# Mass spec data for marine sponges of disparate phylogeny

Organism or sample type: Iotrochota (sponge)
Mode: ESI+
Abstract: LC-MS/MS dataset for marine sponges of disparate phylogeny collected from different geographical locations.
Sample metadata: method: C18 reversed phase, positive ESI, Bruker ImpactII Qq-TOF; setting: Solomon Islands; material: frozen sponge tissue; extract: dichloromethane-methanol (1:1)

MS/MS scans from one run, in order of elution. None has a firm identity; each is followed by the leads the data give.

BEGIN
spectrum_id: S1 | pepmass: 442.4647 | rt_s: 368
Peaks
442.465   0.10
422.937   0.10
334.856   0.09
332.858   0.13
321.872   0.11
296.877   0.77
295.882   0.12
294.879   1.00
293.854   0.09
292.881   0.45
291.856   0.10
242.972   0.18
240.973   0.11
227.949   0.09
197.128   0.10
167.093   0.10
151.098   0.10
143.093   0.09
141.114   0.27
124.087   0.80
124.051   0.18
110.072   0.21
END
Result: By mass alone: 124.087 C6H10N3+.

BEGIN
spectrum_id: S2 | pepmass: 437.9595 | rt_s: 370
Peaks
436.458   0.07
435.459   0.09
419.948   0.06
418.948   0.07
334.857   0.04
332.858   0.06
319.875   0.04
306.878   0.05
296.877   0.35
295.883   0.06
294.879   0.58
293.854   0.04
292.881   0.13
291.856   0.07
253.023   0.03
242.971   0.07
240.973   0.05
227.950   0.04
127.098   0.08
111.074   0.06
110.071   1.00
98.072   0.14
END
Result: Reads as inorganic or metal-containing ion. (p = 0.80)

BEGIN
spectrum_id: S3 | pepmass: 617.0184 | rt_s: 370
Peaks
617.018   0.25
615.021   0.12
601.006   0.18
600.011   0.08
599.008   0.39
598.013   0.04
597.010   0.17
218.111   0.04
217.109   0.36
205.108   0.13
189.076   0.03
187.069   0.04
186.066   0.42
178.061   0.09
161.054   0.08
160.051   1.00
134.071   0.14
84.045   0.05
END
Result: Formula candidates: C16H17BrF3N8O10+, score 0.50; C19H16BrF2N8O9+, score 0.50. Losses from the precursor: H2O to 599.008, HF to 597.010. By mass alone: 134.071 C7H8N3+, 84.045 C4H6NO+.

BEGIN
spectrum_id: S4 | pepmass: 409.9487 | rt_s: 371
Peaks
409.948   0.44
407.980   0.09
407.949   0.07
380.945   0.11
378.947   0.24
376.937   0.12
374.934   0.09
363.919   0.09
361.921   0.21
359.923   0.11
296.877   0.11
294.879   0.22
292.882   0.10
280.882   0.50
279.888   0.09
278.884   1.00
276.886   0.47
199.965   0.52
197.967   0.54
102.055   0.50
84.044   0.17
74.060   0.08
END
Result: Reads as inorganic or metal-containing ion. (p = 0.80)

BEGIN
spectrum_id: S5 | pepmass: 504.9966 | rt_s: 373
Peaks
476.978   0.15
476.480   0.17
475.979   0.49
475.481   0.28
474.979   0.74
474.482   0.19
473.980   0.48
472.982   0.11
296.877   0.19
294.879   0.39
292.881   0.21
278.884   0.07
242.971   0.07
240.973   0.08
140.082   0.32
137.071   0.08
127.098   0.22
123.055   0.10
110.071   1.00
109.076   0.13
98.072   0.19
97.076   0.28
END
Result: By mass alone: 140.082 C6H10N3O+, 127.098 C5H11N4+, 123.055 C6H7N2O+, 110.071 C5H8N3+, 109.076 C6H9N2+, 97.076 C5H9N2+. Often a marker: 110.071 (histidine immonium); isomers are possible.

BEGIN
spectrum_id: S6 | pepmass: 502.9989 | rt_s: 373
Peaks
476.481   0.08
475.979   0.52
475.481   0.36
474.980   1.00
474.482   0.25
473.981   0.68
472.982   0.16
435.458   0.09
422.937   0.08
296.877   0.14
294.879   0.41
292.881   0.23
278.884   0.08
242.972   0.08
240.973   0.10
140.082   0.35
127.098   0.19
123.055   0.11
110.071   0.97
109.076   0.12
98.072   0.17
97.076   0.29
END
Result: By mass alone: 140.082 C6H10N3O+, 123.055 C6H7N2O+, 109.076 C6H9N2+, 97.076 C5H9N2+.

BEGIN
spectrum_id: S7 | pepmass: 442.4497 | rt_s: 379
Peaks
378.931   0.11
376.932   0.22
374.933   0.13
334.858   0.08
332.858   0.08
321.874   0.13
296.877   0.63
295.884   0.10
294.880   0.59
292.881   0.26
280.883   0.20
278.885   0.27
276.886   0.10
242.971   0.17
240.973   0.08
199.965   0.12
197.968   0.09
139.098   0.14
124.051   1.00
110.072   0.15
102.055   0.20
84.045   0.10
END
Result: By mass alone: 102.055 C4H8NO2+, 84.045 C4H6NO+.

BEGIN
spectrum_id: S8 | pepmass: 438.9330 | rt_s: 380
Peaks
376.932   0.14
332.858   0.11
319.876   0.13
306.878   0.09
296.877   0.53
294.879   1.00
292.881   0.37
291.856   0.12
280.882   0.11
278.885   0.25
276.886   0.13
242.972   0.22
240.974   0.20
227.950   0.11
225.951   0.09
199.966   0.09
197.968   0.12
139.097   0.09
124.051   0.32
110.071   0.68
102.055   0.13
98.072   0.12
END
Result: Reads as inorganic or metal-containing ion. (p = 0.80)

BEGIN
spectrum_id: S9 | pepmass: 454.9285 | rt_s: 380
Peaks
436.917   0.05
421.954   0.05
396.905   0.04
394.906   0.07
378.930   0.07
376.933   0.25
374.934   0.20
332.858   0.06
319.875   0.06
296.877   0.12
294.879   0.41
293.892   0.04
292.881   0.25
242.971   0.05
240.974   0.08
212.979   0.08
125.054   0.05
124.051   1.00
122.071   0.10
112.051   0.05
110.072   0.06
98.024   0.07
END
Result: Reads as inorganic or metal-containing ion. (p = 0.80)

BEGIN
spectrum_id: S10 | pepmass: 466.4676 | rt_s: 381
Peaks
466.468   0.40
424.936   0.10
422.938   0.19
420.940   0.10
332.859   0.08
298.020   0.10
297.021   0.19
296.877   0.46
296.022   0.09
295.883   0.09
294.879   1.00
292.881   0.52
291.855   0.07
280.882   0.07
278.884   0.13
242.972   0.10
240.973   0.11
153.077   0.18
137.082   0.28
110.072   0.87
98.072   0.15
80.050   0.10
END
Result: By mass alone: 80.050 C5H6N+.

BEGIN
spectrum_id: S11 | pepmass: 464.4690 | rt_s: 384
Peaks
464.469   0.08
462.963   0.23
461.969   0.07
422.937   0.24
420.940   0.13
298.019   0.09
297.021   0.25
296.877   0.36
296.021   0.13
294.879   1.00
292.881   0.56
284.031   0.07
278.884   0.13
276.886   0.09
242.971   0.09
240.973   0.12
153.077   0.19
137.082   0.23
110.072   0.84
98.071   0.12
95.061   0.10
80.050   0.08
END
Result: By mass alone: 95.061 C5H7N2+, 80.050 C5H6N+.

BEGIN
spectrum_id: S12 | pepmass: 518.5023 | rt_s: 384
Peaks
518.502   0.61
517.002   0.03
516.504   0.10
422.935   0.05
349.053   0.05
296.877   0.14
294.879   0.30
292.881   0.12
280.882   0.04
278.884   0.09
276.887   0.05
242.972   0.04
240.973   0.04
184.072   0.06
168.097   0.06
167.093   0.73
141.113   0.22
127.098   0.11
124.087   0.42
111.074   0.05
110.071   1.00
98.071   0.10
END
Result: By mass alone: 127.098 C5H11N4+, 124.087 C6H10N3+, 98.071 C4H8N3+.

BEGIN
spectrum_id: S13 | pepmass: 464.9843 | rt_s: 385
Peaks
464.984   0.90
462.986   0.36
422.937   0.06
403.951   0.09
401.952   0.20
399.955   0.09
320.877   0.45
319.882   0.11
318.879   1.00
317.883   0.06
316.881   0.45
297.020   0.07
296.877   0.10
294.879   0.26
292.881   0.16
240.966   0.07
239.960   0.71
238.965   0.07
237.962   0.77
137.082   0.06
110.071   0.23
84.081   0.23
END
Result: Reads as inorganic or metal-containing ion. (p = 0.80)

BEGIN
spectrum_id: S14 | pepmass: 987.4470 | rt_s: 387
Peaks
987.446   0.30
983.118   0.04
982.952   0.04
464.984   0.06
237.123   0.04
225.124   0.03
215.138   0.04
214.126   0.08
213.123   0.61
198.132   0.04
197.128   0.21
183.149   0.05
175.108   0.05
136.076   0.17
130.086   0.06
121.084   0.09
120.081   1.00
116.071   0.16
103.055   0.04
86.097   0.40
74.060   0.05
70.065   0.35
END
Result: By mass alone: 136.076 C8H10NO+, 130.086 C6H12NO2+, 120.081 C8H10N+, 116.071 C5H10NO2+, 86.097 C5H12N+, 74.060 C3H8NO+, 70.065 C4H8N+. Often a marker: 136.076 (tyrosine immonium), 120.081 (phenylalanine immonium), 86.097 (leucine or isoleucine immonium); isomers are possible.

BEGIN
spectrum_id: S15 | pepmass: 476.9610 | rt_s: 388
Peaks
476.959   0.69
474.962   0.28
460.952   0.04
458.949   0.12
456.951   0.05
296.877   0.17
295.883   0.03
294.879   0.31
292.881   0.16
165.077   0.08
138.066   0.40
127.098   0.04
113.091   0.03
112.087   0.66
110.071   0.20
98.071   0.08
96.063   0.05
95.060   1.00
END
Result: Losses from the precursor: H2O to 458.949. By mass alone: 138.066 C6H8N3O+, 98.071 C4H8N3+, 95.060 C5H7N2+.

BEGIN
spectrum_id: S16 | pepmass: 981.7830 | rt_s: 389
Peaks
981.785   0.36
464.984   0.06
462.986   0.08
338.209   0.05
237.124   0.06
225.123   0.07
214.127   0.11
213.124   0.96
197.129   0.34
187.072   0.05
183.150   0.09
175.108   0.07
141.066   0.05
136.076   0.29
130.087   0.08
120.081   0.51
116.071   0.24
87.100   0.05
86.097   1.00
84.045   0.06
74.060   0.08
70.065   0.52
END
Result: By mass alone: 136.076 C8H10NO+, 130.087 C6H12NO2+, 120.081 C8H10N+, 116.071 C5H10NO2+, 86.097 C5H12N+, 74.060 C3H8NO+, 70.065 C4H8N+. Often a marker: 136.076 (tyrosine immonium), 120.081 (phenylalanine immonium), 86.097 (leucine or isoleucine immonium); isomers are possible.

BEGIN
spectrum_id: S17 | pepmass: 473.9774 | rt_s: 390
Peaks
473.978   0.29 C15H18Br2N5O3+ (precursor)
294.879   0.04
292.881   0.03
138.066   0.06 C6H8N3O+
127.098   0.03
112.087   0.08 C5H10N3+
111.074   0.04
110.071   1.00 C5H8N3+
98.072   0.04
95.061   0.10 C5H7N2+
END
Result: C15H18Br2N5O3+; most likely C15H17Br2N5O3 as [M+H]+. No structure assigned. (p = 0.75)

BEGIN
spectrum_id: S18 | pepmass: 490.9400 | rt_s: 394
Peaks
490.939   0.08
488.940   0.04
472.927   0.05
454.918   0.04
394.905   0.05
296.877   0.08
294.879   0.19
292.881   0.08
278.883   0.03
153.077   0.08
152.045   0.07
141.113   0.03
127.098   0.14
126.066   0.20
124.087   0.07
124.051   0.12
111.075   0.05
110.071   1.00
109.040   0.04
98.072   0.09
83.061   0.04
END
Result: By mass alone: 153.077 C6H9N4O+, 152.045 C6H6N3O2+, 126.066 C5H8N3O+, 124.051 C5H6N3O+, 110.071 C5H8N3+. Often a marker: 110.071 (histidine immonium); isomers are possible.

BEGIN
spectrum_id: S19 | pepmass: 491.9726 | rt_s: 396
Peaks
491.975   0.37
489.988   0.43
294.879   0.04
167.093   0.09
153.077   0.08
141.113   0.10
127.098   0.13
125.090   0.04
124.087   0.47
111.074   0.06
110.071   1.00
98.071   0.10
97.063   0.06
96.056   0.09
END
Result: By mass alone: 141.113 C6H13N4+, 127.098 C5H11N4+.

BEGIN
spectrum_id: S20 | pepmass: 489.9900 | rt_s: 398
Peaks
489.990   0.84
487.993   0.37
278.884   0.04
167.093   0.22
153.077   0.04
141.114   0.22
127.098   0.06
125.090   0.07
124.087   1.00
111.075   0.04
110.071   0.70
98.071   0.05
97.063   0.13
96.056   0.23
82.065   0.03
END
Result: Tentative composition C16H20Br2N5O3+. What was isolated is the M+2 isotope of that ion. (p = 0.71)

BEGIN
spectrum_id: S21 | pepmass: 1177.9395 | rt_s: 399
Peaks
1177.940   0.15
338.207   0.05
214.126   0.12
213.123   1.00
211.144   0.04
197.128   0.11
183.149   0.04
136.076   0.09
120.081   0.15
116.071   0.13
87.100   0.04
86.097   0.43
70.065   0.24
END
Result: By mass alone: 136.076 C8H10NO+, 120.081 C8H10N+, 116.071 C5H10NO2+, 86.097 C5H12N+, 70.065 C4H8N+. Often a marker: 120.081 (phenylalanine immonium), 86.097 (leucine or isoleucine immonium), 70.065 (proline immonium); isomers are possible.

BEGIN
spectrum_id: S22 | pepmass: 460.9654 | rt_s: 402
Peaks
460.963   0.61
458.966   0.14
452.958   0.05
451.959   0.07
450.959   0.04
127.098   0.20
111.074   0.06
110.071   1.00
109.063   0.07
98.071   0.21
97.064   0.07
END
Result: Reads as inorganic or metal-containing ion. A better scan would help confirm this. (p = 0.77)
